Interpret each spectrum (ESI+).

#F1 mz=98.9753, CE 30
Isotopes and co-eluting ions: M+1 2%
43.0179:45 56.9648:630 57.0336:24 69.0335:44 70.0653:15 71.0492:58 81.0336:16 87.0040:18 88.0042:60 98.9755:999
Losses from the precursor: C2H2O to 56.9648. Observed at 125 s.

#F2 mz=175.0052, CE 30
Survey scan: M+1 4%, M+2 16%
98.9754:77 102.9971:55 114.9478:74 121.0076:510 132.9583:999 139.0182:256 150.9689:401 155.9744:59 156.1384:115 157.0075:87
Reads as inorganic or metal-containing ion. Observed at 125 s.

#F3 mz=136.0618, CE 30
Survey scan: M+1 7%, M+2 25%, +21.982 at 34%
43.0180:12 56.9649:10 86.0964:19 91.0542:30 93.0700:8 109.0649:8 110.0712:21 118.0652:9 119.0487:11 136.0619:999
Tentative composition C5H6N5+. Observed at 125 s.

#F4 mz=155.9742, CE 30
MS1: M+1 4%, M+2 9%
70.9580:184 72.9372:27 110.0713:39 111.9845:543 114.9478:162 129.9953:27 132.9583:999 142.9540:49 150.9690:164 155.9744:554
Reads as inorganic or metal-containing ion. Observed at 126 s.

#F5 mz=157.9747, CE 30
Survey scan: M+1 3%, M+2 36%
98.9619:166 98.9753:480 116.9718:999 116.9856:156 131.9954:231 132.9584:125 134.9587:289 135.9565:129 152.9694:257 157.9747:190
Reads as inorganic or metal-containing ion. Observed at 126 s.

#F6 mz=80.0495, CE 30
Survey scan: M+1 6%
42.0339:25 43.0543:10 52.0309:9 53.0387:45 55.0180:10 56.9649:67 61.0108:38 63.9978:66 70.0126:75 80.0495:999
Tentative composition C5H6N+. This spectrum alone may not be enough to confirm it. Observed at 126 s.

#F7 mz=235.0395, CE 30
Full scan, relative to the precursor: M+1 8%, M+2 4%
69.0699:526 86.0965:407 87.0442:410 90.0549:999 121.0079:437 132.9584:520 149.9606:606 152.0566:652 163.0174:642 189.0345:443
Losses from the precursor: CH2O2 to 189.0345. Low-mass fragments fit 90.0549 C3H8NO2+, 87.0442 C4H7O2+, 69.0699 C5H9+. Observed at 126 s.

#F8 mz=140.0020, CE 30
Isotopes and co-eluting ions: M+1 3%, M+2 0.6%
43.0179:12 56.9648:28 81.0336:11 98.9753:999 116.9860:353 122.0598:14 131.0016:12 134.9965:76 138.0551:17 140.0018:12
Reads as inorganic or metal-containing ion. Observed at 127 s.

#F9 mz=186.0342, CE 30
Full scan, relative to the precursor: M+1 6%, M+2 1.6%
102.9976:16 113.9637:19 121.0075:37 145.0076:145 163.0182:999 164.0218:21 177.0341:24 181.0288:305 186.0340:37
Reads as metal adduct ion. Observed at 127 s.

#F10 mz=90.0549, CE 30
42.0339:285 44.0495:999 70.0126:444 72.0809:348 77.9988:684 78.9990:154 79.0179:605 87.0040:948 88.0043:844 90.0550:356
Tentatively Alanine, CC(N)C(=O)O (C3H7NO2, [M+H]+). Some main peaks are unassigned, so the spectrum may be mixed. The spectrum may be mixed. Observed at 127 s.

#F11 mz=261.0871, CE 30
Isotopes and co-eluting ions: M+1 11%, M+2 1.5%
74.0238:54[C2H4NO2+] 84.0809:45 86.0965:76 125.0964:83 130.0647:36 145.0764:215[C9H9N2+] 158.0604:58[C10H8NO+] 170.0602:360[C11H8NO+] 188.0708:999[C11H10NO2+] 189.0736:43
[M+H]+ of C13H12N2O4, probably O=C(O)C1Cc2c([nH]c3ccccc23)C(C(=O)O)N1. Observed at 127 s.
Candidates for C13H12N2O4 [M+H]+, with the chance of each: O=C(O)C1Cc2c([nH]c3ccccc23)C(C(=O)O)N1: 70%; none of these: 30%

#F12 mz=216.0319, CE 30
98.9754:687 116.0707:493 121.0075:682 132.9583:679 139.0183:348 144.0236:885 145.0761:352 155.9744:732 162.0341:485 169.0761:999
Unknown. The spectrum may be mixed. Observed at 127 s.

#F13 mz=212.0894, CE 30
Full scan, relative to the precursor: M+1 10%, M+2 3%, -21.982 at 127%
69.0701:49[C5H9+] 70.0652:582[C4H8N+] 81.0699:46[C6H9+] 86.0963:61[C5H12N+] 98.9758:62 113.0211:267[C3H6NaO3+] 116.0705:107[C5H10NO2+] 141.1023:55 188.9246:58 212.0897:999[precursor]
Tentatively N-Lactoyl-valine (N-Lac-Val), CC(O)C(=O)NC(C(=O)O)C(C)C or a related isomer (C8H15NO4, [M+Na]+). Observed at 127 s.
Candidates for C8H15NO4 [M+Na]+, with the chance of each: N-Lactoyl-valine (N-Lac-Val), CC(O)C(=O)NC(C(=O)O)C(C)C: 47%; CCCC(NC(=O)C(C)O)C(=O)O (in silico): 3%; none of these: 50%

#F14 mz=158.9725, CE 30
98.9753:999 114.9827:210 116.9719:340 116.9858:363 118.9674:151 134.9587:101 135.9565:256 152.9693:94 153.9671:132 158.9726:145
Reads as inorganic or metal-containing ion. The spectrum may be mixed. Observed at 128 s.

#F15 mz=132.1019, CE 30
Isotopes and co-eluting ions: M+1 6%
44.0496:12 69.0700:16 70.0652:11 72.9372:18 86.0964:999[C5H12N+] 87.0997:36 90.9033:15 90.9478:39 116.0706:11 132.1020:127[precursor]
Tentatively Leucine, CC(C)CC(N)C(=O)O or a related isomer (C6H13NO2, [M+H]+). Likely class: Carboxylic acids and derivatives. Observed at 128 s.
Candidates for C6H13NO2 [M+H]+, with the chance of each: Leucine, CC(C)CC(N)C(=O)O: 60%; Isoleucine, CCC(C)C(N)C(=O)O: 9%; none of these: 31%

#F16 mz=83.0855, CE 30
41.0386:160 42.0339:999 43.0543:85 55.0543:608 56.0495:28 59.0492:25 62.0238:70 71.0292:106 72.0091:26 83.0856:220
Composition C6H11+; not identified further. Some main peaks are unassigned, so the spectrum may be mixed. The spectrum may be mixed. Observed at 128 s.

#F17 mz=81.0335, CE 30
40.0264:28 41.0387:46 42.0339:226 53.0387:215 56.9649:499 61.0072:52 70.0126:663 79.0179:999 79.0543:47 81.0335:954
Likely formula C5H4O ([M+H]+, ion C5H5O+). The spectrum may be mixed. Observed at 128 s.

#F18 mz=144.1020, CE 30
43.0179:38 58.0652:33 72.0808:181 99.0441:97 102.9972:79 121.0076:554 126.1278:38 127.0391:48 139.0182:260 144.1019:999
Composition C7H14NO2+; not identified further. May be an in-source fragment. The spectrum may be mixed. Observed at 128 s.

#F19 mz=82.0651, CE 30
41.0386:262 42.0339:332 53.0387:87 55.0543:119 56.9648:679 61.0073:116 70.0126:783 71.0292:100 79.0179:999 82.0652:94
Tentative composition C5H8N+. This ion alone may not settle the call. Some main peaks are unassigned, so the spectrum may be mixed. The spectrum may be mixed. Observed at 128 s.

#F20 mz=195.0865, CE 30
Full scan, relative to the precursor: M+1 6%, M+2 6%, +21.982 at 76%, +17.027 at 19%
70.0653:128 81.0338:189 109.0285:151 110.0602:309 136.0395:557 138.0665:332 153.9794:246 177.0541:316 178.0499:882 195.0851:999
Low-mass fragments fit 138.0665 C6H8N3O+, 110.0602 C6H8NO+, 70.0653 C4H8N+. Observed at 129 s.

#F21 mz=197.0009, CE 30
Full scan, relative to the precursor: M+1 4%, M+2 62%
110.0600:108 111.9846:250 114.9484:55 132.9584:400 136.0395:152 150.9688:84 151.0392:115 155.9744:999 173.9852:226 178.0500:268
Reads as metal adduct ion. Observed at 129 s.

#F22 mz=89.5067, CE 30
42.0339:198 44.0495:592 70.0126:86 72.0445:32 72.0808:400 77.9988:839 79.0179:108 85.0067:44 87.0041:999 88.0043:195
Unknown. The spectrum may be mixed. Observed at 129 s.

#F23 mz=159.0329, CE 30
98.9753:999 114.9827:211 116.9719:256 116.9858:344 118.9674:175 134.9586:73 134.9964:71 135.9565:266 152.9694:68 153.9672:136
Reads as inorganic or metal-containing ion. The spectrum may be mixed. Observed at 129 s.

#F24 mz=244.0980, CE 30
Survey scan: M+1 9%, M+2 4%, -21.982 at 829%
84.0807:42[C5H10N+] 86.0965:190[C5H12N+] 126.9827:78[C3H4NaO2S+] 155.0527:97[C8H11OS+] 158.9769:88 163.0184:111 181.0289:44 199.0765:443[C8H16NaO2S+] 227.0714:356[C9H16NaO3S+] 244.0981:999[precursor]
Likely formula C9H19NO3S ([M+Na]+, ion C9H19NNaO3S+). Observed at 130 s.
Candidates for C9H19NO3S [M+Na]+, with the chance of each: 3-sulfanylhexan-1-ol-cysteine, CCCC(CCO)SCC(N)C(=O)O: 14%; none of these: 86%

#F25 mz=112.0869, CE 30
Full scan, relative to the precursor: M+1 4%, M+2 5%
68.0496:19 70.0287:19 70.9418:25 70.9580:132 83.0604:68[C4H7N2+] 88.0043:18 88.9685:29 89.0020:31 95.0604:744[C5H7N2+] 112.0869:999[precursor]
Tentatively Histamine, NCCc1c[nH]cn1 (C5H9N3, [M+H]+). This spectrum alone may not be enough to confirm it. Observed at 130 s.
Candidates for C5H9N3 [M+H]+, with the chance of each: Histamine, NCCc1c[nH]cn1: 68%; none of these: 32%

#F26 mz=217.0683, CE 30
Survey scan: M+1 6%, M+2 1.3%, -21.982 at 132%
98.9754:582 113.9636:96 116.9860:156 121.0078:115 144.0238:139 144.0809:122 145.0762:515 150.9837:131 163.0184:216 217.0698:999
Tentative composition C7H14NaO6+. This spectrum alone may not be enough to confirm it. Some main peaks are unassigned, so the spectrum may be mixed. Observed at 130 s.

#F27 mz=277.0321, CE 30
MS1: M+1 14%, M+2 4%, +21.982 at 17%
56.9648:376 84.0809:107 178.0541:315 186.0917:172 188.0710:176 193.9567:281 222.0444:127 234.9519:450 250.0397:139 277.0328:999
Not annotated. Observed at 130 s.

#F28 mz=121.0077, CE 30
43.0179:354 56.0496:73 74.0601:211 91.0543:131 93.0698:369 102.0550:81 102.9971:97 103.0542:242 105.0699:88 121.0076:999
Low-mass fragments fit 43.0179 C2H3O+. The spectrum may be mixed. Observed at 131 s.

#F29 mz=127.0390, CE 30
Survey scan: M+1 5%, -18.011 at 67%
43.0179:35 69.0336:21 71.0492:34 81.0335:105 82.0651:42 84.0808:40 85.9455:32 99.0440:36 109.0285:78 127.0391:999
Losses from the precursor: H2O to 109.0285, CO to 99.0440, CH2O2 to 81.0335. Low-mass fragments fit 109.0285 C6H5O2+, 99.0440 C5H7O2+, 81.0335 C5H5O+, 71.0492 C4H7O+, 69.0336 C4H5O+, 43.0179 C2H3O+. Observed at 131 s.

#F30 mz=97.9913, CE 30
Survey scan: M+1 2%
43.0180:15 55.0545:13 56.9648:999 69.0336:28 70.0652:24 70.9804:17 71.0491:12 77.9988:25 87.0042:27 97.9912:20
Reads as inorganic or metal-containing ion. Observed at 131 s.

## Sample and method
Organism: Medicago sativa (alfalfa silage)
Instrument: Thermo Orbitrap Exploris 120
Material: alfalfa silage
Method: positive mode
Treatment: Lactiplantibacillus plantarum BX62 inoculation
This injection: factor: BX62 inoculation; sample source: BX62 Silage; chromatography: Reversed phase; Phenomenex Kinetex HILIC (50 x 2.1 mm, 2.6 μm)
Dataset: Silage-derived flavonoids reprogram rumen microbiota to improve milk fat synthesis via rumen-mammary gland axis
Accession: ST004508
